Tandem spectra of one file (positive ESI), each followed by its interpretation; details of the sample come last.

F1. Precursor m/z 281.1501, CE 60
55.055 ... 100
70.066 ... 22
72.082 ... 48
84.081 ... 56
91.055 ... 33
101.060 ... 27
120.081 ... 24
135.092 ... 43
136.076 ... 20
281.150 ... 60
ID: Ion formula probably C14H21N2O4+. This ion alone may not settle the call. Estimated probability 0.84. Retention 2.7 min.
Peaks: 281.150: C14H21N2O4+ (precursor) | 136.076: C8H10NO+ (loss of C6H11NO3) | 135.092: C8H11N2+ (loss of C6H10O4) | 120.081: C8H10N+ (loss of C6H11NO4) | 101.060: C5H9O2+ (loss of C9H12N2O2) | 91.055: C7H7+ (loss of C7H14N2O4) | 84.081: C5H10N+ (loss of C9H11NO4) | 72.082: C4H10N+ | 70.066: C4H8N+ | 55.055: C4H7+

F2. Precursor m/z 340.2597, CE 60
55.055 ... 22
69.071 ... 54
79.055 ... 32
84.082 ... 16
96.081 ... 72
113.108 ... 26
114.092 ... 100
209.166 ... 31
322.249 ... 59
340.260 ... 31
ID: Tentatively O=C1CCCCCNC(=O)CCCCCNC(=O)CCCCCN1 (C18H33N3O3, [M+H]+). Estimated probability 0.51. Retention 3.1 min.
Possible structures for C18H33N3O3 [M+H]+ (probability): O=C1CCCCCNC(=O)CCCCCNC(=O)CCCCCN1 (0.51) | 5-[4,6-bis(5-hydroxypentyl)-1,3,5-triazin-2-yl]pentan-1-ol, OCCCCCc1nc(CCCCCO)nc(CCCCCO)n1 (0.09) | other (0.40)
Peaks: 340.260: C18H34N3O3+ (precursor) | 209.166: C12H21N2O+ (loss of C6H13NO2) | 114.092: C6H12NO+ | 113.108: C6H13N2+ | 96.081: C6H10N+ | 84.082: C5H10N+ | 79.055: C6H7+ | 69.071: C5H9+ | 55.055: C4H7+

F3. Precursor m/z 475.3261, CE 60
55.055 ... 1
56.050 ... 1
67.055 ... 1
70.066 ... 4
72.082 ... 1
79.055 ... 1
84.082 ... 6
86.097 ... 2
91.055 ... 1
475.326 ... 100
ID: Likely O=C1CCCCCNC(=O)CCCCCNC(=O)CCCCCNC(=O)CCCCCN1 (C24H44N4O4, [M+Na]+). Class: Lactams. This ion alone may not settle the call. Estimated probability 0.73. Retention 3.2 min.
Peaks: 475.326: C24H44N4NaO4+ (precursor) | 91.055: C7H7+ | 86.097: C5H12N+ | 84.082: C5H10N+ | 79.055: C6H7+ | 72.082: C4H10N+ | 70.066: C4H8N+ | 67.055: C5H7+ | 56.050: C3H6N+ | 55.055: C4H7+

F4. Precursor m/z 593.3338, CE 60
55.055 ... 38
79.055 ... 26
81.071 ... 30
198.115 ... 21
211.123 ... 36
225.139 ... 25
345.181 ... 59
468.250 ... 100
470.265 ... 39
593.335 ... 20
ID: Likely formula C33H44N4O6 ([M+H]+, ion C33H45N4O6+). Retention 3.4 min.

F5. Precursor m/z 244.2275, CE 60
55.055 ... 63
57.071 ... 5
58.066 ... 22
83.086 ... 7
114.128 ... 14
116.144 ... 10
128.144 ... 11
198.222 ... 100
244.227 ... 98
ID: Likely formula C14H29NO2 ([M+H]+, ion C14H30NO2+). Class: Carboxylic acids and derivatives. Estimated probability 0.99. Retention 3.6 min.
Possible structures for C14H29NO2 [M+H]+ (probability): 2-Amino-tetradecanoic acid, CCCCCCCCCCCCC(N)C(=O)O (0.08) | 2-(dimethylamino)-2-pentylheptanoic acid, CCCCCC(CCCCC)(C(=O)O)N(C)C (0.04) | other (0.88)
Peaks: 244.227: C14H30NO2+ (precursor) | 128.144: C8H18N+ (loss of C6H12O2) | 116.144: C7H18N+ (loss of C7H12O2) | 114.128: C7H16N+ (loss of C7H14O2) | 83.086: C6H11+ (loss of C8H19NO2) | 58.066: C3H8N+ (loss of C11H22O2) | 57.071: C4H9+ (loss of C10H21NO2) | 55.055: C4H7+ (loss of C10H23NO2)

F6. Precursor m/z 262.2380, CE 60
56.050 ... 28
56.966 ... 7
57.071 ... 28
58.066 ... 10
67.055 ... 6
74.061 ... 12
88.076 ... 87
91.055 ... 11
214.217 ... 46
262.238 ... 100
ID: Tentatively 2-[2-(2-hydroxyethoxy)ethyl-octylamino]ethanol, CCCCCCCCN(CCO)CCOCCO (C14H31NO3, [M+H]+). Class: Organonitrogen compounds. A better scan would help confirm this. Estimated probability 0.64. Retention 3.8 min.
Possible structures for C14H31NO3 [M+H]+ (probability): 2-[2-(2-hydroxyethoxy)ethyl-octylamino]ethanol, CCCCCCCCN(CCO)CCOCCO (0.64) | other (0.36)
Peaks: 262.238: C14H32NO3+ (precursor) | 214.217: C13H28NO+ (loss of CH4O2) | 91.055: C7H7+ (loss of C7H25NO3) | 88.076: C4H10NO+ (loss of C10H22O2) | 74.061: C3H8NO+ (loss of C11H24O2) | 67.055: C5H7+ (loss of C9H25NO3) | 58.066: C3H8N+ | 57.071: C4H9+ | 56.050: C3H6N+

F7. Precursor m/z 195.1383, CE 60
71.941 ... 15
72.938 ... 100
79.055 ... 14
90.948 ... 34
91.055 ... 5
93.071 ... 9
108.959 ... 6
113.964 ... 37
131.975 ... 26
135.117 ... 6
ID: Ion formula probably C12H19O2+. This spectrum alone may not be enough to confirm it. Much of the strong signal is not assigned to this ion. Retention 4.1 min.

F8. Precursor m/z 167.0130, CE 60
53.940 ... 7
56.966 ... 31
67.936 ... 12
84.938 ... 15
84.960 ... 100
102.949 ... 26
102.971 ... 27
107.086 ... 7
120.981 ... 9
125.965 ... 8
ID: Likely calcium adduct ion: CaC5H7N2O2+. Estimated probability 0.75. Retention 4.2 min.

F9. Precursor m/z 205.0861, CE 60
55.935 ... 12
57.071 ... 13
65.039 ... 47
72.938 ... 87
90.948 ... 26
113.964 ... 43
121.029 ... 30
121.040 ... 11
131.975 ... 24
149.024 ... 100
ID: [M+H-H2O]+ of C12H14O4; probably Monobutyl phthalate, CCCCOC(=O)c1ccccc1C(=O)O or a near isomer. Much of the strong signal is not assigned to this ion. Retention 4.8 min.

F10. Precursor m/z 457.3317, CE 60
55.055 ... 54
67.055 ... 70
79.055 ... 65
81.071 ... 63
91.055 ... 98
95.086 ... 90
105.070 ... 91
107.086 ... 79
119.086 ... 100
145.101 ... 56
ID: Likely formula C29H44O4 ([M+H]+, ion C29H45O4+). Estimated probability 0.88. Retention 4.9 min.
Possible structures for C29H44O4 [M+H]+ (probability): 30-Norhederagenin, C=C1CCC2(C(=O)O)CCC3(C)C(=CCC4C5(C)CCC(O)C(C)(CO)C5CCC43C)C2C1 (0.09) | CC1=C2C3=CCC4C5(C)CC(O)C(O)C(C)C5CCC4(C)C3(C)CCC2(C(=O)O)CCC1C (0.04) | other (0.87)
Peaks: 145.101: C11H13+ | 119.086: C9H11+ | 107.086: C8H11+ | 105.070: C8H9+ | 95.086: C7H11+ | 91.055: C7H7+ | 81.071: C6H9+ | 79.055: C6H7+ | 67.055: C5H7+ | 55.055: C4H7+

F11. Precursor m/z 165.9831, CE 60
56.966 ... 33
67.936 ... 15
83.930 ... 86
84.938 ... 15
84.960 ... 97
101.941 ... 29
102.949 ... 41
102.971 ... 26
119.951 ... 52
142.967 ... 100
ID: Likely inorganic or metal-containing ion. Estimated probability 0.80. Retention 5.9 min.

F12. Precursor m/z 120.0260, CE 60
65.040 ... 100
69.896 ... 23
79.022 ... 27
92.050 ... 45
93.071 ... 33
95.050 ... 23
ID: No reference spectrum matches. Formula: undetermined. Retention 6.1 min.

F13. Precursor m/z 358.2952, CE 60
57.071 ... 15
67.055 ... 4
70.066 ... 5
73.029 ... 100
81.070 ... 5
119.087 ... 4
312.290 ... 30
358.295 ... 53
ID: Ion formula probably C20H40NO4+. This spectrum alone may not be enough to confirm it. Estimated probability 0.53. Retention 6.1 min.
Peaks: 358.295: C20H40NO4+ (precursor) | 119.087: C9H11+ | 81.070: C6H9+ | 73.029: C3H5O2+ | 70.066: C4H8N+ | 67.055: C5H7+ | 57.071: C4H9+

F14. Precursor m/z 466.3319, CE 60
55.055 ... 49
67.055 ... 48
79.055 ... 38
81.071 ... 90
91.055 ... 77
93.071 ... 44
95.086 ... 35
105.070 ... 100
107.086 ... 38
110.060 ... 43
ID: Ion formula probably C30H44NO3+. Estimated probability 0.76. Retention 6.4 min.
Peaks: 110.060: C6H8NO+ | 107.086: C8H11+ | 105.070: C8H9+ | 95.086: C7H11+ | 93.071: C7H9+ | 91.055: C7H7+ | 81.071: C6H9+ | 79.055: C6H7+ | 67.055: C5H7+ | 55.055: C4H7+

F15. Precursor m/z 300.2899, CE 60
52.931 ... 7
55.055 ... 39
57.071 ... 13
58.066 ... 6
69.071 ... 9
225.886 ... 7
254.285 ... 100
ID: Composition C18H38NO2+; not identified further. Retention 6.5 min.

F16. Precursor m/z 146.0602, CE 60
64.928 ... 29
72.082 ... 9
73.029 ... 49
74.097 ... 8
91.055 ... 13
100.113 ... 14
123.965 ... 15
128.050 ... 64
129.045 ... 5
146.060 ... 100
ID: Composition C9H8NO+; not identified further. Retention 6.9 min.

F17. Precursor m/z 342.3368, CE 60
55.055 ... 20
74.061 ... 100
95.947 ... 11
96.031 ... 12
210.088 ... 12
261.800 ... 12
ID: Ion formula probably C21H44NO2+. Estimated probability 0.84. Retention 7.0 min.
Peaks: 74.061: C3H8NO+ | 55.055: C4H7+

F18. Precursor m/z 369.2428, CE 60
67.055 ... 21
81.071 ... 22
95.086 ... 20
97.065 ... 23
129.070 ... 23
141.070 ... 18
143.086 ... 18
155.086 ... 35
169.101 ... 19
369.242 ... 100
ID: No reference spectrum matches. Formula: undetermined. Small ions: 143.086 C11H11+, 129.070 C10H9+, 97.065 C6H9O+, 95.086 C7H11+, 81.071 C6H9+, 67.055 C5H7+. Retention 7.0 min.

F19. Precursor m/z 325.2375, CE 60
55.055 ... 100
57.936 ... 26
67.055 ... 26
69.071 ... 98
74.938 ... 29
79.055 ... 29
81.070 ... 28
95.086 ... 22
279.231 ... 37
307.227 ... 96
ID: Likely formula C19H32O4 ([M+H]+, ion C19H33O4+). Estimated probability 0.84. Retention 7.4 min.
Peaks: 95.086: C7H11+ | 81.070: C6H9+ | 79.055: C6H7+ | 69.071: C5H9+ | 67.055: C5H7+ | 55.055: C4H7+

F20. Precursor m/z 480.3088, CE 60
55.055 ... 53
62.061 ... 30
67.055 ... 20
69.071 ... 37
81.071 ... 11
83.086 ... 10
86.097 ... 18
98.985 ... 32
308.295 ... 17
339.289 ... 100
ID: Composition C23H47NO7P+; not identified further. Class: Glycerophospholipids. Estimated probability 1.00. Retention 7.8 min.
Peaks: 98.985: H4O4P+ | 86.097: C5H12N+ | 83.086: C6H11+ | 81.071: C6H9+ | 69.071: C5H9+ | 67.055: C5H7+ | 62.061: C2H8NO+ | 55.055: C4H7+

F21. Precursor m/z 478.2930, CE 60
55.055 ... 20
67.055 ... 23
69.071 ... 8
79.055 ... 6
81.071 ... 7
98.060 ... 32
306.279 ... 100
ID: Composition C23H45NO7P+; not identified further. Retention 8.3 min.

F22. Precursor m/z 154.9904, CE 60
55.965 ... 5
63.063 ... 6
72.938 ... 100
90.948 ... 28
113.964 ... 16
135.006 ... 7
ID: Likely inorganic or metal-containing ion. Estimated probability 0.80. Retention 8.5 min.

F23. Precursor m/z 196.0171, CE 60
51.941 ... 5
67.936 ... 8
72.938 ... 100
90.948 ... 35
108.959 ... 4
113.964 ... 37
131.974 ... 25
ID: Likely inorganic or metal-containing ion. Estimated probability 0.80. Retention 8.5 min.

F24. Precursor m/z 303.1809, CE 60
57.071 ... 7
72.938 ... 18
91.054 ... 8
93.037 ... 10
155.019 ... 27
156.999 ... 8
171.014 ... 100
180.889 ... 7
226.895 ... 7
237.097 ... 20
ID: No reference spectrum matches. Formula: undetermined. Small ions: 91.054 C7H7+, 57.071 C4H9+. Retention 8.6 min.

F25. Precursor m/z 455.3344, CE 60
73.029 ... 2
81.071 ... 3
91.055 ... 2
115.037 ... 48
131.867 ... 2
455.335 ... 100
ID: Ion formula probably C24H48NaO6+. Estimated probability 0.67. Retention 9.2 min.
Peaks: 455.335: C24H48NaO6+ (precursor) | 115.037: C3H8NaO3+ | 91.055: C7H7+ | 81.071: C6H9+ | 73.029: C3H5O2+

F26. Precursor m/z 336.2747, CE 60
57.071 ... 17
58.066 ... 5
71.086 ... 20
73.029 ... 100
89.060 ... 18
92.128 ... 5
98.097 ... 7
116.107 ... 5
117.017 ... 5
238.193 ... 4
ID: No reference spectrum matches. Candidate ion formulas, none certain: C17H38NO5+ (64% of fragment height). Assuming C17H38NO5+: fragment formulas: 73.029 C3H5O2+, 71.086 C5H11+, 57.071 C4H9+. Retention 9.4 min.

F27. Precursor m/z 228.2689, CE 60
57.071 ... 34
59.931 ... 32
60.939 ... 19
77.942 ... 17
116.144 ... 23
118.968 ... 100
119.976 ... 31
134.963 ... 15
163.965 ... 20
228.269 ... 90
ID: Ion formula probably C15H34N+. Much of the strong signal is not assigned to this ion. Retention 9.5 min.

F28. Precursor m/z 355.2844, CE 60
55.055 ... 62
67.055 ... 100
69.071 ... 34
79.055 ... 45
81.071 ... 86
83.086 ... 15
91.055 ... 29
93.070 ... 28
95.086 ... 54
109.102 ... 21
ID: Likely formula C21H38O4 ([M+H]+, ion C21H39O4+). Estimated probability 0.96. Retention 9.6 min.
Peaks: 109.102: C8H13+ | 95.086: C7H11+ | 93.070: C7H9+ | 91.055: C7H7+ | 83.086: C6H11+ | 81.071: C6H9+ | 79.055: C6H7+ | 69.071: C5H9+ | 67.055: C5H7+ | 55.055: C4H7+

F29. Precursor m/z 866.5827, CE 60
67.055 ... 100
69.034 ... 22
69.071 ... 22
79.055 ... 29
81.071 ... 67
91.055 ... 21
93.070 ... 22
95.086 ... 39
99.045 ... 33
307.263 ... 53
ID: Ion formula probably C44H84NO15+. Estimated probability 0.60. Retention 10.4 min.
Peaks: 99.045: C5H7O2+ | 95.086: C7H11+ | 93.070: C7H9+ | 91.055: C7H7+ | 81.071: C6H9+ | 79.055: C6H7+ | 69.071: C5H9+ | 69.034: C4H5O+ | 67.055: C5H7+

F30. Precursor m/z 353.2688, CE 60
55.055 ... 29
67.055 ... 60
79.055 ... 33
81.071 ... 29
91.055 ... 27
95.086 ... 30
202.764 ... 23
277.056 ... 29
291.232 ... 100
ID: Ion formula probably C21H37O4+. Estimated probability 0.50. Retention 10.5 min.
Peaks: 95.086: C7H11+ | 91.055: C7H7+ | 81.071: C6H9+ | 79.055: C6H7+ | 67.055: C5H7+ | 55.055: C4H7+

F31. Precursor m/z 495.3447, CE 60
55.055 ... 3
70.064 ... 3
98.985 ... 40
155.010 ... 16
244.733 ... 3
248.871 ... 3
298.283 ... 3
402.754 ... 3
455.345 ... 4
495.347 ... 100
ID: Ion formula probably C30H48NaO4+. A better scan would help confirm this. Estimated probability 0.84. Retention 10.5 min.
Peaks: 495.347: C30H48NaO4+ (precursor) | 55.055: C4H7+

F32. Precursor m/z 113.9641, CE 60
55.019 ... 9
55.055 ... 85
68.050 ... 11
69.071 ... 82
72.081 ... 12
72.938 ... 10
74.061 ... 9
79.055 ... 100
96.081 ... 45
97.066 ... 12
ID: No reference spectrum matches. Formula: undetermined. Retention 10.7 min.

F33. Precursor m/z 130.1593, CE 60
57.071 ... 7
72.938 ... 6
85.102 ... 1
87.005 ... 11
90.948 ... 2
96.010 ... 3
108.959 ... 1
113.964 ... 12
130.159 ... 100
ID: Composition C8H20N+; not identified further. A better scan would help confirm this. Retention 11.2 min.

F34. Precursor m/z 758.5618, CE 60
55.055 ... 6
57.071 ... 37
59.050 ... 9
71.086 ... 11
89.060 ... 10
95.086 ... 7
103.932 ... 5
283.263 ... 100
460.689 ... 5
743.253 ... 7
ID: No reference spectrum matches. Formula: undetermined. Small ions: 95.086 C7H11+, 89.060 C4H9O2+, 71.086 C5H11+. Retention 11.3 min.

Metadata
Sample origin: Rattus norvegicus
Instrument: Thermo Q Exactive Orbitrap
Treatment: normal saline (control)
Material: feces
Health: healthy control
This injection: concentration: 0.90%; chromatography: Reversed phase; ACQUITY UPLC HSS T3 (100 x 2.1mm, 1.8um); sample source: normal saline
Data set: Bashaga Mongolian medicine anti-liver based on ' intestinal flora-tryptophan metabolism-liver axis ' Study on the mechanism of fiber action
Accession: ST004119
